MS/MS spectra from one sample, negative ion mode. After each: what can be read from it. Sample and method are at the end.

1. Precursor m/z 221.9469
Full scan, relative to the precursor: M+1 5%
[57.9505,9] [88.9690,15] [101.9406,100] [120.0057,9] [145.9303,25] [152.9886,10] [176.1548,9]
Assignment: Reads as inorganic or metal-containing ion. Estimated probability 0.80. Observed at 6.0 min. Collision energy 35.

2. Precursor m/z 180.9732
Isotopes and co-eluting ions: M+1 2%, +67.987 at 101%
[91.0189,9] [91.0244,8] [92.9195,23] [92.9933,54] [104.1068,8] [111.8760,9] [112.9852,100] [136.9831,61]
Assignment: Reads as inorganic or metal-containing ion. Estimated probability 0.80. Observed at 6.0 min. Collision energy 35.

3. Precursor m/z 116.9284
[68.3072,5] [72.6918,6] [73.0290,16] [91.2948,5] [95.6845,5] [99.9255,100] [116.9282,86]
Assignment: Reads as inorganic or metal-containing ion. This scan alone may not settle the call. Estimated probability 0.78. Observed at 6.2 min. Collision energy 35.

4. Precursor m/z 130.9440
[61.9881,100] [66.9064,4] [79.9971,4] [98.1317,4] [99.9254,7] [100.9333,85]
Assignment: Reads as inorganic or metal-containing ion. Estimated probability 0.80. The spectrum may be mixed. Observed at 5.9 min. Collision energy 35.

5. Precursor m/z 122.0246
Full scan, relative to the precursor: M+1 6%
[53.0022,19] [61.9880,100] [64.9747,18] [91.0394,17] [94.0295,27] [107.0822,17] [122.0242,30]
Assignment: Ion formula probably C6H4NO2-. This scan alone may not settle the call. Some main peaks are unassigned, so the spectrum may be mixed. Observed at 6.2 min. Collision energy 35.

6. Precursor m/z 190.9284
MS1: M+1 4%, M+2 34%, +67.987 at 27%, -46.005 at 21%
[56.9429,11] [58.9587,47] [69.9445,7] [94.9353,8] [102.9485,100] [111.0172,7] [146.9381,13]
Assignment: Reads as inorganic or metal-containing ion. Estimated probability 0.80. Observed at 6.1 min. Collision energy 35.

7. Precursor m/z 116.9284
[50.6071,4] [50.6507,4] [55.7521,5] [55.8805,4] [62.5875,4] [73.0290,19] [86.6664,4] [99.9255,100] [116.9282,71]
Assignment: Reads as inorganic or metal-containing ion. This scan alone may not settle the call. Estimated probability 0.78. Observed at 6.0 min. Collision energy 35.

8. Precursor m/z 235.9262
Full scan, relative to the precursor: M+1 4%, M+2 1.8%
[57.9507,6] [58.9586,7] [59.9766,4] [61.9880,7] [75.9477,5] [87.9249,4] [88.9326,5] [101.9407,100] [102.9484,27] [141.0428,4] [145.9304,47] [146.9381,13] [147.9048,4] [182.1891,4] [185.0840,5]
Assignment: Reads as inorganic or metal-containing ion. Estimated probability 0.80. Observed at 6.0 min. Collision energy 35.

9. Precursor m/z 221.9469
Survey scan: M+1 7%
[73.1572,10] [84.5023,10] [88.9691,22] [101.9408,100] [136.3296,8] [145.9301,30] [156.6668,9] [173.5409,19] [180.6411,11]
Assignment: Reads as inorganic or metal-containing ion. Estimated probability 0.80. Observed at 6.1 min. Collision energy 35.

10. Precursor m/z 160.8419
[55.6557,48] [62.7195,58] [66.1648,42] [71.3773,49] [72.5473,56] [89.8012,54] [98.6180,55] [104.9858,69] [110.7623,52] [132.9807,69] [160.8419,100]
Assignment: Reads as inorganic or metal-containing ion. This scan alone may not settle the call. Estimated probability 0.78. Observed at 6.0 min. Collision energy 35.

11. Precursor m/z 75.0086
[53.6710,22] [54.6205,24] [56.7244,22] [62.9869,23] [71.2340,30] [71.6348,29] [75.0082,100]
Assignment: Ion formula C2H3O3-; adduct and structure open. This scan alone may not settle the call. Some main peaks are unassigned, so the spectrum may be mixed. Observed at 6.1 min. Collision energy 35.

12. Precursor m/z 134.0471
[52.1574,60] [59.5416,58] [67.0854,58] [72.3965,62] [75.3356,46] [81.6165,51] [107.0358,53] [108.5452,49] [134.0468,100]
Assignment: Ion formula probably C5H4N5-. This scan alone may not settle the call. Some main peaks are unassigned, so the spectrum may be mixed. Observed at 6.1 min. Collision energy 35.

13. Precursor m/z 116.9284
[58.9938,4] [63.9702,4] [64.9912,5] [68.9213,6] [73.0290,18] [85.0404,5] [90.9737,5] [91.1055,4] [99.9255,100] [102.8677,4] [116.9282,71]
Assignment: Reads as inorganic or metal-containing ion. This scan alone may not settle the call. Estimated probability 0.78. Observed at 6.1 min. Collision energy 35.

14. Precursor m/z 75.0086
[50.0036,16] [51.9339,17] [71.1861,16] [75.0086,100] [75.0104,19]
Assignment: Ion formula C2H3O3-; adduct and structure open. This scan alone may not settle the call. Observed at 6.0 min. Collision energy 35.

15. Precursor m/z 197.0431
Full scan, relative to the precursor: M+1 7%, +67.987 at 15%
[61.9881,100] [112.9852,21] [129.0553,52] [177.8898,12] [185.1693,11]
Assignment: Ion formula probably C7H10NaO5-. Another ion of the same compound would help confirm this. Some main peaks are unassigned, so the spectrum may be mixed. Observed at 6.2 min. Collision energy 35.

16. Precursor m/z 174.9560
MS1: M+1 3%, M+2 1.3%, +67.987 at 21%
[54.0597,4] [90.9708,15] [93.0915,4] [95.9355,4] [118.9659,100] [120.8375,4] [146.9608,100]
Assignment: Likely calcium adduct ion: CaC3H3O6-. Estimated probability 0.89. Observed at 6.0 min. Collision energy 35.

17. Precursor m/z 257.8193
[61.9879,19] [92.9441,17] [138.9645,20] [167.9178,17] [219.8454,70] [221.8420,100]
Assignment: Reads as inorganic or metal-containing ion. Estimated probability 0.80. Observed at 6.0 min. Collision energy 35.

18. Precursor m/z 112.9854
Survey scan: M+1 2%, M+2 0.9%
[68.9954,100] [CF3- (loss of CO2)] [84.9901,4] [112.9851,2] [C2F3O2- (precursor)]
Assignment: Tentatively Trifluoroacetic acid, O=C(O)C(F)(F)F (C2HF3O2, [M-H]-). Estimated probability 0.60. Observed at 6.0 min. Collision energy 35.
Structure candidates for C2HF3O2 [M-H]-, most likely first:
Trifluoroacetic acid, O=C(O)C(F)(F)F: 0.60
other: 0.40

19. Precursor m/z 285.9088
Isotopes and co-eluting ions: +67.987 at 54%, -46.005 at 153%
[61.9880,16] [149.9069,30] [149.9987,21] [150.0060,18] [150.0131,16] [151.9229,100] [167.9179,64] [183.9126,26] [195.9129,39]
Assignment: Reads as inorganic or metal-containing ion. Estimated probability 0.80. Observed at 6.1 min. Collision energy 35.

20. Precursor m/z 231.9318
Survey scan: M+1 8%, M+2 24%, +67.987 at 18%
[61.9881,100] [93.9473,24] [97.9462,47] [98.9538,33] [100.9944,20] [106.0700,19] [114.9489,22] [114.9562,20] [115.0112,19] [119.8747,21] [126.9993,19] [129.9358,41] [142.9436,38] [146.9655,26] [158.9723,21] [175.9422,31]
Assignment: Reads as inorganic or metal-containing ion. Estimated probability 0.80. Observed at 5.9 min. Collision energy 35.

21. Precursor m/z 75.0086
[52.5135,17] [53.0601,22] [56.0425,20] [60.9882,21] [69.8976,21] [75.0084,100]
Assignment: Ion formula C2H3O3-; adduct and structure open. This scan alone may not settle the call. Some main peaks are unassigned, so the spectrum may be mixed. Observed at 6.2 min. Collision energy 35.

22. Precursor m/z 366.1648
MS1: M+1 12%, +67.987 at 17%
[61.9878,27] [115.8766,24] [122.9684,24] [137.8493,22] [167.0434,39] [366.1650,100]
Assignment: Ion formula C15H25N3NaO6-; adduct and structure open. Another ion of the same compound would help confirm this. Observed at 6.2 min. Collision energy 35.

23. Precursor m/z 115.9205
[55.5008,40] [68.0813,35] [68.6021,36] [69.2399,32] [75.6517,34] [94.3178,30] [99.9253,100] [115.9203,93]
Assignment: Reads as inorganic or metal-containing ion. This scan alone may not settle the call. Estimated probability 0.78. Observed at 6.2 min. Collision energy 35.

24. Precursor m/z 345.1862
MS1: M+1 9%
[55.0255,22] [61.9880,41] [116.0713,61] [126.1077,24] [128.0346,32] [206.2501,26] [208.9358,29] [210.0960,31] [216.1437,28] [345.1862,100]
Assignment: Ion formula C15H26N3O6-; adduct and structure open. The selected precursor is its M+1 isotope peak. Observed at 6.2 min. Collision energy 35.

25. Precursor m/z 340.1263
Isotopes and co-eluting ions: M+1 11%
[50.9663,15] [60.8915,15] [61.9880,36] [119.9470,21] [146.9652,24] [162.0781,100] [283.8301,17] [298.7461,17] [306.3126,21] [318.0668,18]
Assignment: Ion formula probably C13H18N5O6-. Some main peaks are unassigned, so the spectrum may be mixed. Observed at 5.9 min. Collision energy 35.

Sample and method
Organism: Vibrio cholerae
MS platform: Thermo Fusion Orbitrap
Run details: method: rp neg; material: bacterial cells; strain: N16961 background; factor: mutanat; sample source: Bacterial origin
Dataset: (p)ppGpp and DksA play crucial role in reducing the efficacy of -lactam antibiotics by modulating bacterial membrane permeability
